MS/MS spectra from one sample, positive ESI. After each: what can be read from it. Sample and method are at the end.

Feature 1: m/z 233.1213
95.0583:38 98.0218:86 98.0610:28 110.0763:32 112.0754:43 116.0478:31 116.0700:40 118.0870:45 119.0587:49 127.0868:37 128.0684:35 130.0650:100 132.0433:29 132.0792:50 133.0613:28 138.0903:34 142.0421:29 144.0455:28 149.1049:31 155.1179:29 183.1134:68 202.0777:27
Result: Neutral losses: CH5N to 202.0777. Fragments with one fitting formula: 116.0700 C5H10NO2+. Elutes at 4.4 min.

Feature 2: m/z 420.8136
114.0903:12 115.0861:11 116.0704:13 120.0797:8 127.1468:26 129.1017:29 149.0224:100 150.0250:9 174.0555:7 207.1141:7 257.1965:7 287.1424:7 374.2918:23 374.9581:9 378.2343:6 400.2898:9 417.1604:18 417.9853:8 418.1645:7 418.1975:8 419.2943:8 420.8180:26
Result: Fragments with one fitting formula: 127.1468 C9H19+, 116.0704 C5H10NO2+, 115.0861 C5H11N2O+. Elutes at 6.0 min.

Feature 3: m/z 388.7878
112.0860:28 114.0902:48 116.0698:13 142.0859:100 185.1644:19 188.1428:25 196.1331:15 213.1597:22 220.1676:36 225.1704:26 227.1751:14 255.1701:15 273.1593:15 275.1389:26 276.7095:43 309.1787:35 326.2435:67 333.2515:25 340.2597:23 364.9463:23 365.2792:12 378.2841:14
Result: Fragments with one fitting formula: 116.0698 C5H10NO2+. Elutes at 5.8 min.

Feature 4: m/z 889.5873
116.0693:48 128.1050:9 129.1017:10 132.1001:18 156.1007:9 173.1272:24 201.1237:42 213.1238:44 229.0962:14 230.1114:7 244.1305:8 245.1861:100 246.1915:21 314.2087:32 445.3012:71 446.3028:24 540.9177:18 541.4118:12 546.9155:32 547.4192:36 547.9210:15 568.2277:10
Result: Best ion formula, uncertain: C42H81N8O12+. This scan alone may not settle the call. Elutes at 5.8 min.
Peaks:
  m/z 116.0693 C5H10NO2+
  m/z 156.1007 C8H14NO2+
  m/z 173.1272 C8H17N2O2+
  m/z 201.1237 C9H17N2O3+
  m/z 229.0962 C13H13N2O2+

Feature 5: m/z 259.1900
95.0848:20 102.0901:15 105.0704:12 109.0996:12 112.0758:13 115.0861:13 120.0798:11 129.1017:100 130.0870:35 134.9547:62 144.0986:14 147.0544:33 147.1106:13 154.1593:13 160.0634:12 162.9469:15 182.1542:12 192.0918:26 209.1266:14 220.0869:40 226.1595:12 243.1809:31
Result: Fragments with one fitting formula: 154.1593 C10H20N+. Elutes at 6.7 min.

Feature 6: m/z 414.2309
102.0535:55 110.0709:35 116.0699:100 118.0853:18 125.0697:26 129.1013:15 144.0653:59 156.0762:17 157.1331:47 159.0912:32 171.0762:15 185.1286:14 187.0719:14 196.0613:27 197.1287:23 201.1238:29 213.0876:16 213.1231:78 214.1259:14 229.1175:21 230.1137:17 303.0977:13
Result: Fragments with one fitting formula: 118.0853 C5H12NO2+, 116.0699 C5H10NO2+, 102.0535 C4H8NO2+. Elutes at 3.7 min.

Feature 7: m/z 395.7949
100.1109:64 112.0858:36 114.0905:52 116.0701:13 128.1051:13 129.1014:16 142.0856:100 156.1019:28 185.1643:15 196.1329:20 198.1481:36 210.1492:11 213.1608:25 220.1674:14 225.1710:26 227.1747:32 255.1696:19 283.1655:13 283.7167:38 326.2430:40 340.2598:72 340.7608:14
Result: Fragments with one fitting formula: 116.0701 C5H10NO2+, 100.1109 C6H14N+. Elutes at 6.0 min.

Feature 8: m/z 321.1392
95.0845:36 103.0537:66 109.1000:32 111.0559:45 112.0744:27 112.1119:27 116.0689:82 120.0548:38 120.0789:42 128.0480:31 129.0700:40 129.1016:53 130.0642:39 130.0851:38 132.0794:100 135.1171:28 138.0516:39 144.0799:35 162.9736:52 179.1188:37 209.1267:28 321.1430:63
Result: Fragments with one fitting formula: 135.1171 C10H15+, 116.0689 C5H10NO2+, 112.1119 C7H14N+, 111.0559 C5H7N2O+. Elutes at 5.7 min.

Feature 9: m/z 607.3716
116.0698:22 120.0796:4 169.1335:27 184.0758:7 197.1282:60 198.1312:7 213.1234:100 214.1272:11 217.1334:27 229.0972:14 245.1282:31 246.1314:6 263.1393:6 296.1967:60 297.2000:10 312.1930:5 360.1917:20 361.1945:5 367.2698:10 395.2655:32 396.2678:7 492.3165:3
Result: [M+H]+ of C30H50N6O7; a weak lead is CC(C)C(NC(=O)C1CCCN1)C(=O)NC(C(=O)NC(C(=O)N1CCCC1C(=O)N1CCCC1C(=O)O)C(C)C)C(C)C or something close to it. Elutes at 4.8 min.
Candidates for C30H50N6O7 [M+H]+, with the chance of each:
  CC(C)C(NC(=O)C1CCCN1)C(=O)NC(C(=O)NC(C(=O)N1CCCC1C(=O)N1CCCC1C(=O)O)C(C)C)C(C)C: 0.62
  CC(C)C(N)C(=O)N1CCCC1C(=O)NC(C(=O)NC(C(=O)N1CCCC1C(=O)N1CCCC1C(=O)O)C(C)C)C(C)C (in silico): 0.04
  not listed: 0.34
Peaks:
  m/z 116.0698 C5H10NO2+
  m/z 120.0796 C8H10N+
  m/z 169.1335 C9H17N2O+
  m/z 184.0758 C12H10NO+
  m/z 197.1282 C10H17N2O2+
  m/z 213.1234 C10H17N2O3+
  m/z 217.1334 C13H17N2O+
  m/z 360.1917 C19H26N3O4+

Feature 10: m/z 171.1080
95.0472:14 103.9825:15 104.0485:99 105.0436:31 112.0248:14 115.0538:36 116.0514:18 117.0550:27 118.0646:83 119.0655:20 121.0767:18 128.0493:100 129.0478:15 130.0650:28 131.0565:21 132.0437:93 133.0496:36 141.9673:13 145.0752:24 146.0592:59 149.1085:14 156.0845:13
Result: Unassigned. Elutes at 4.8 min.

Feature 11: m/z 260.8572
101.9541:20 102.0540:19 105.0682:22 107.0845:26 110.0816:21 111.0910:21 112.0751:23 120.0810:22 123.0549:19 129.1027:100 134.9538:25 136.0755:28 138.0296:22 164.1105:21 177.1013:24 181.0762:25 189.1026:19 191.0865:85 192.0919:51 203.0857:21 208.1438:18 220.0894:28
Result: Not annotated. Elutes at 6.4 min.

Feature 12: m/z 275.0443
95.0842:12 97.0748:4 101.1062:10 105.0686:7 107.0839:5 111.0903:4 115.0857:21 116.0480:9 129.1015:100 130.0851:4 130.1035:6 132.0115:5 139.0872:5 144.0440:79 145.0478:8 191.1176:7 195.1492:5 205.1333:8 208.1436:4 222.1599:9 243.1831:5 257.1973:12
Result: Ion formula C13H11N2O3S+; adduct and structure open. This scan alone may not settle the call. Some main peaks are unassigned, so the spectrum may be mixed. Elutes at 6.5 min.

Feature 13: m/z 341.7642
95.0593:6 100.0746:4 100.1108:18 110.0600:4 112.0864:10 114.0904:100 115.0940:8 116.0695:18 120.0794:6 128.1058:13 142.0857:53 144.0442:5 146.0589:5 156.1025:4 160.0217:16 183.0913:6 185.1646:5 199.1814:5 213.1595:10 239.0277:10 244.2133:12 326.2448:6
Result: Fragments with one fitting formula: 116.0695 C5H10NO2+, 100.1108 C6H14N+. Elutes at 5.5 min.

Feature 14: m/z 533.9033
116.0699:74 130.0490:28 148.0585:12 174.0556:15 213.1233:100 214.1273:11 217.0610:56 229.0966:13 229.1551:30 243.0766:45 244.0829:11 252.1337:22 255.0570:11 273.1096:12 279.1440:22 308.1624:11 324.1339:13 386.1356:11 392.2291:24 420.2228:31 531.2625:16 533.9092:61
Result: Fragments with one fitting formula: 116.0699 C5H10NO2+. Elutes at 5.6 min.

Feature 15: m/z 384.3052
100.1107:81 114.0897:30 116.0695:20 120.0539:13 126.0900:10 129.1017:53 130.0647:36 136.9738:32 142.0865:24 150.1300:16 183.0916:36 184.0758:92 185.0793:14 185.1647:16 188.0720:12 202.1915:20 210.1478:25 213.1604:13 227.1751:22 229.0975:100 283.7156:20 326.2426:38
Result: Fragments with one fitting formula: 116.0695 C5H10NO2+, 100.1107 C6H14N+. Elutes at 6.0 min.

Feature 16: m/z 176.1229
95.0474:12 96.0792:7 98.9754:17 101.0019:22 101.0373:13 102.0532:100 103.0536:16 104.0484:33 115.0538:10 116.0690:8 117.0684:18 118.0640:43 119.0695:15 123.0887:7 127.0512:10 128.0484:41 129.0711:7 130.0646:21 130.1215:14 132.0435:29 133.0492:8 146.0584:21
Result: Unassigned. Elutes at 1.9 min.

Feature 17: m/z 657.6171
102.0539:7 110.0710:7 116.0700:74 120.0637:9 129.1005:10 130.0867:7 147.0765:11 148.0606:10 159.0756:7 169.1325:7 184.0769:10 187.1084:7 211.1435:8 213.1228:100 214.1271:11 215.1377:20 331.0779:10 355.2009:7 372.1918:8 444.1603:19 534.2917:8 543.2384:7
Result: Fragments with one fitting formula: 120.0637 C4H10NO3+, 116.0700 C5H10NO2+, 102.0539 C4H8NO2+. Elutes at 4.9 min.

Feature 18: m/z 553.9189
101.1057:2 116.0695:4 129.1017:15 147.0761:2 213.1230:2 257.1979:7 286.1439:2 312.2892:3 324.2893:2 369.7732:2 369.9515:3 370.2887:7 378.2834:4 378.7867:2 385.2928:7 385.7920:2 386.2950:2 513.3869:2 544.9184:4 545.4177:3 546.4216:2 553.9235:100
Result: Fragments with one fitting formula: 116.0695 C5H10NO2+, 101.1057 C5H13N2+. Elutes at 6.1 min.

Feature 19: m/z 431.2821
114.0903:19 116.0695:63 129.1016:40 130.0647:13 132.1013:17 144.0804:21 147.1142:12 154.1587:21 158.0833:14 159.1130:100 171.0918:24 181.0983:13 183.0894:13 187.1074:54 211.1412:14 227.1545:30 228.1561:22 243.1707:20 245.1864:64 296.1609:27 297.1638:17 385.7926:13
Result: Fragments with one fitting formula: 154.1587 C10H20N+, 116.0695 C5H10NO2+. Elutes at 5.7 min.

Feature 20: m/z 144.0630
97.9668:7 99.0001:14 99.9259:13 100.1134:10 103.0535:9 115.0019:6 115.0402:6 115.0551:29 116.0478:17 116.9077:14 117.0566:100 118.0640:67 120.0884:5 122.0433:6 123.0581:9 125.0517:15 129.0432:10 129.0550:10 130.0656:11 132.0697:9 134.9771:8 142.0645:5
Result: Unassigned. Elutes at 5.1 min.

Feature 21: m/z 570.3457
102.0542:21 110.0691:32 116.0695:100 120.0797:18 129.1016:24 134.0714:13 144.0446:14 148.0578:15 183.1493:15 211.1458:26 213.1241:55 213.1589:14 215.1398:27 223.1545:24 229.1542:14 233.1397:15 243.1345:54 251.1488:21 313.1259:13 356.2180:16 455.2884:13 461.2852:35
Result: Fragments with one fitting formula: 116.0695 C5H10NO2+, 102.0542 C4H8NO2+. Elutes at 5.5 min.

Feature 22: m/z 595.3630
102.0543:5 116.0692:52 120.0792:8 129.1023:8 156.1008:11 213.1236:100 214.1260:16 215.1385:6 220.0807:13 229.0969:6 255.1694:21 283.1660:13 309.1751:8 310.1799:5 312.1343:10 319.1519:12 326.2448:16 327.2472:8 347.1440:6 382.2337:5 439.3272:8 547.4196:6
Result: Fragments with one fitting formula: 116.0692 C5H10NO2+, 102.0543 C4H8NO2+. Elutes at 5.9 min.

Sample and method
Species: Photorhabdus or Xenorhabdus
Acquired on: impact
Preparation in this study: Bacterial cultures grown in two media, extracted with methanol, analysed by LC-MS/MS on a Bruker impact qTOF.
Method: Bruker impact qTOF LC-MS/MS
Extract: methanol
Material: bacterial culture extract
Data set: PhotoXeno Thai screen
